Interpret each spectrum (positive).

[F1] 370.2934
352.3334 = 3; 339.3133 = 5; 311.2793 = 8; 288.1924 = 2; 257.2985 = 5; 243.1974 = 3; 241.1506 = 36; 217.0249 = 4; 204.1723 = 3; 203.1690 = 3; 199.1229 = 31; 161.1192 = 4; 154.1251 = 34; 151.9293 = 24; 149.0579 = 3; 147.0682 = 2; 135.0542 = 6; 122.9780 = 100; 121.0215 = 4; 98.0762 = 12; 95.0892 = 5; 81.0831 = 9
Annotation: Ion formula probably C21H40NO4+. A better scan would help confirm this. Much of the strong signal is not assigned to this ion. Elutes at 14.1 min.

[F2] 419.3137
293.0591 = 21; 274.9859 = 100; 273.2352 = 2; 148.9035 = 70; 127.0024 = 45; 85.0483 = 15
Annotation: Ion formula probably C26H43O4+. A better scan would help confirm this. Much of the strong signal is not assigned to this ion. Elutes at 14.3 min.

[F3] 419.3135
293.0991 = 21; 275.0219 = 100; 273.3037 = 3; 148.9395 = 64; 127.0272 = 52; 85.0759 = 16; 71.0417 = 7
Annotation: Composition C26H43O4+; not identified further. A better scan would help confirm this. Much of the strong signal is not assigned to this ion. Elutes at 14.0 min.

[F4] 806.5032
806.5053 = 100 "precursor"; 588.3395 = 14; 370.1728 = 20 "C18H25N3NaO4+"; 241.1556 = 4 "C15H22NaO+"; 219.1738 = 4 "C15H23O+"; 152.0063 = 5 "C3H3N3NaO3+"
Annotation: Tentatively CC(C)Cc1cc(Cn2c(=O)n(Cc3cc(CC(C)C)c(O)c(C(C)(C)C)c3)c(=O)n(Cc3cc(CC(C)C)c(O)c(C(C)(C)C)c3)c2=O)cc(C(C)(C)C)c1O or a related isomer (C48H69N3O6, [M+Na]+). Confidence 0.51. Elutes at 14.2 min.
Possible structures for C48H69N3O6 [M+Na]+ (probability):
- Irganox 3114, CC(C)(C)c1cc(Cn2c(=O)n(Cc3cc(C(C)(C)C)c(O)c(C(C)(C)C)c3)c(=O)n(Cc3cc(C(C)(C)C)c(O)c(C(C)(C)C)c3)c2=O)cc(C(C)(C)C)c1O, p=30%
- CC(C)Cc1cc(Cn2c(=O)n(Cc3cc(CC(C)C)c(O)c(C(C)(C)C)c3)c(=O)n(Cc3cc(CC(C)C)c(O)c(C(C)(C)C)c3)c2=O)cc(C(C)(C)C)c1O, p=3%
- something else, p=67%

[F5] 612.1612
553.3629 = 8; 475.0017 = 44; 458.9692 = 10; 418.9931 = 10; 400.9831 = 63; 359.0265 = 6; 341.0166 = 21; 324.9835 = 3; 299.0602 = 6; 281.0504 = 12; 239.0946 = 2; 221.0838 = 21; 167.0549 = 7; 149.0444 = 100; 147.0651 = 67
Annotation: Reads as siloxane background ion. Confidence 0.95. Elutes at 13.9 min.

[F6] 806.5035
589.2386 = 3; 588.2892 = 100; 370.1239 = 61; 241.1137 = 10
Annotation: Ion formula probably C48H69N3NaO6+. A better scan would help confirm this. Elutes at 14.0 min.

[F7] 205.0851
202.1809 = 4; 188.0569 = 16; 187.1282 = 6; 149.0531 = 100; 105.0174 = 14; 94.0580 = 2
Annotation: Ion formula probably C12H13O3+. A better scan would help confirm this. Much of the strong signal is not assigned to this ion. Elutes at 14.0 min.

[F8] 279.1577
220.9697 = 4; 196.9247 = 2; 149.0230 = 100 "C8H5O3+"
Annotation: Ion C16H23O4+, likely [M+H]+ of C16H22O4; structure open. Confidence 0.96. Elutes at 13.9 min.
Possible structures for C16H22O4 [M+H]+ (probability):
- Dibutyl phthalate, CCCCOC(=O)c1ccccc1C(=O)OCCCC, p=30%
- Diisobutyl phthalate, CC(C)COC(=O)c1ccccc1C(=O)OCC(C)C, p=11%
- MEHP, CCCCC(CC)COC(=O)c1ccccc1C(=O)O, p=8%
- Octyl hydrogen phthalate, CCCCCCCCOC(=O)c1ccccc1C(=O)O, p=5%
- something else, p=46%

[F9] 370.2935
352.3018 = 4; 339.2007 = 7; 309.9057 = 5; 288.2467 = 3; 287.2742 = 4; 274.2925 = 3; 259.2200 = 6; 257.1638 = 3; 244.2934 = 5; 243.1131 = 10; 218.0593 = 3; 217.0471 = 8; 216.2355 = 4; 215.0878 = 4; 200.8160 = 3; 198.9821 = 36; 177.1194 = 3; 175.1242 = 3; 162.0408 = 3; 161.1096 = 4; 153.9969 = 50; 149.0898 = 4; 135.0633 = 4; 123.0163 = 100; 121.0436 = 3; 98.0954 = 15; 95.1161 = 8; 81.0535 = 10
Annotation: Ion formula probably C21H40NO4+. Much of the strong signal is not assigned to this ion. Elutes at 14.6 min.

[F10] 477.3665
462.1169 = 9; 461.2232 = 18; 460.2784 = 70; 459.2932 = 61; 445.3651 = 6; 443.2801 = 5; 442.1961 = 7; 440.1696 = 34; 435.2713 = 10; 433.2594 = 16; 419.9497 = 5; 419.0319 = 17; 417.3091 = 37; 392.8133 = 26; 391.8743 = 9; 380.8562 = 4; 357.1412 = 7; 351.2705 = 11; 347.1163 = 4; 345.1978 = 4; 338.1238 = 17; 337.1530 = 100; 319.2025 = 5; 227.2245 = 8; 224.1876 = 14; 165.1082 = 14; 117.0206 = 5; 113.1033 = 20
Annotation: Ion formula probably C28H49N2O4+. A better scan would help confirm this. Much of the strong signal is not assigned to this ion. Elutes at 13.9 min.

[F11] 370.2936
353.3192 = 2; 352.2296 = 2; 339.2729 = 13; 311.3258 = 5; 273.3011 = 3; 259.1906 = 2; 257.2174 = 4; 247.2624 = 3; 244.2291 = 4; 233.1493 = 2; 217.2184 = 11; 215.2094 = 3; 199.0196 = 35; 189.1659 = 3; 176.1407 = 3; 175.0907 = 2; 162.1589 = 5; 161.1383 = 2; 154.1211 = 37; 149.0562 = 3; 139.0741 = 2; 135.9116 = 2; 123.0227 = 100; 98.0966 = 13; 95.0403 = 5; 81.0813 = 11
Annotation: Ion formula probably C21H40NO4+. A better scan would help confirm this. Elutes at 14.4 min.

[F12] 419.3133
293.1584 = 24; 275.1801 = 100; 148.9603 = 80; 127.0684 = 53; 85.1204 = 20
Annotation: Ion formula probably C26H43O4+. A better scan would help confirm this. Much of the strong signal is not assigned to this ion. Elutes at 14.2 min.

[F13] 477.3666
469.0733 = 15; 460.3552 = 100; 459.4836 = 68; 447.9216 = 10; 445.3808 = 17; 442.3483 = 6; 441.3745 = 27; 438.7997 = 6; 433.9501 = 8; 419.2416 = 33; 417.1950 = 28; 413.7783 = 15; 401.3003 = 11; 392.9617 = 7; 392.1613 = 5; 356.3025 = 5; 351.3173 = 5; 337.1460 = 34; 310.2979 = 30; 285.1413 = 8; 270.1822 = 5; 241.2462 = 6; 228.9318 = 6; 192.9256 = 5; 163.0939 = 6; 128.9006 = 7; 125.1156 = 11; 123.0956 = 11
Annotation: Ion formula probably C28H49N2O4+. A better scan would help confirm this. Much of the strong signal is not assigned to this ion. Elutes at 14.6 min.

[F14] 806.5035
806.5060 = 100 "precursor"; 589.3433 = 1; 588.3403 = 17; 371.1762 = 1; 370.1732 = 25; 241.1559 = 5 "C15H22NaO+"; 219.1740 = 5 "C15H23O+"; 152.0065 = 7 "C3H3N3NaO3+"
Annotation: Tentatively CC(C)Cc1cc(Cn2c(=O)n(Cc3cc(CC(C)C)c(O)c(C(C)(C)C)c3)c(=O)n(Cc3cc(CC(C)C)c(O)c(C(C)(C)C)c3)c2=O)cc(C(C)(C)C)c1O or a related isomer (C48H69N3O6, [M+Na]+). Class: Benzene and substituted derivatives. Confidence 0.51. Elutes at 14.0 min.
Possible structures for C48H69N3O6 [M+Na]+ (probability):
- Irganox 3114, CC(C)(C)c1cc(Cn2c(=O)n(Cc3cc(C(C)(C)C)c(O)c(C(C)(C)C)c3)c(=O)n(Cc3cc(C(C)(C)C)c(O)c(C(C)(C)C)c3)c2=O)cc(C(C)(C)C)c1O, p=30%
- CC(C)Cc1cc(Cn2c(=O)n(Cc3cc(CC(C)C)c(O)c(C(C)(C)C)c3)c(=O)n(Cc3cc(CC(C)C)c(O)c(C(C)(C)C)c3)c2=O)cc(C(C)(C)C)c1O, p=3%
- something else, p=67%

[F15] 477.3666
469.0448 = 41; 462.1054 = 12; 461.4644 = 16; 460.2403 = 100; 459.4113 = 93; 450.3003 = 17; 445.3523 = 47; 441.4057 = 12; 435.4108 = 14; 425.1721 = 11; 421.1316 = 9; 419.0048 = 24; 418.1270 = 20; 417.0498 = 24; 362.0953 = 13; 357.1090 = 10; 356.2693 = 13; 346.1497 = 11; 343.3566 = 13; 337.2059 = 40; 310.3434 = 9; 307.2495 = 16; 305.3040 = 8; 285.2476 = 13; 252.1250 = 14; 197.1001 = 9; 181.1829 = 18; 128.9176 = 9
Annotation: Ion formula probably C28H49N2O4+. A better scan would help confirm this. Much of the strong signal is not assigned to this ion. Elutes at 14.4 min.

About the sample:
Sample origin: Homo sapiens
Mass spectrometer: LTQ Velos ETD
Method: LC-MS/MS lipidomics, positive mode
Clinical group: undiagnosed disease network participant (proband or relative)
Material: blood plasma
Project: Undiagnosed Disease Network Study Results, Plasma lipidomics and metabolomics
